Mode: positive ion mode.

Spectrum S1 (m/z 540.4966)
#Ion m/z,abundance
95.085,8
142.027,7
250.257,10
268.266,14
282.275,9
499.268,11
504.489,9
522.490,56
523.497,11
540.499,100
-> Ion formula C33H66NO4+; adduct and structure open. Retention 732 s.

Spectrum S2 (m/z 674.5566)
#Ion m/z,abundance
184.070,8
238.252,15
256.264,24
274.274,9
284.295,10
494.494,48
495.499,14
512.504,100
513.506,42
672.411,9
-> Likely formula C38H75NO8 ([M+H]+, ion C38H76NO8+). Retention 710 s.
Peak formulas, by exact mass: 238.252: C16H32N+ | 256.264: C16H34NO+ | 274.274: C16H36NO2+ | 284.295: C18H38NO+ | 494.494: C32H64NO2+ loss of C6H12O6 | 512.504: C32H66NO3+ loss of C6H10O5

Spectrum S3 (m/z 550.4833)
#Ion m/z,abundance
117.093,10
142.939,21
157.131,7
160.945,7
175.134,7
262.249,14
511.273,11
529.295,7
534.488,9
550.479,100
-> Ion formula C32H65NNaO4+; adduct and structure open. This ion alone may not settle the call. Retention 734 s.

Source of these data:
Sample origin: Mus musculus
Acquired on: maXis
Sample: treatment: Streptococcus with PIC; material: cecum
Project: CalTech murine model autism study
MassIVE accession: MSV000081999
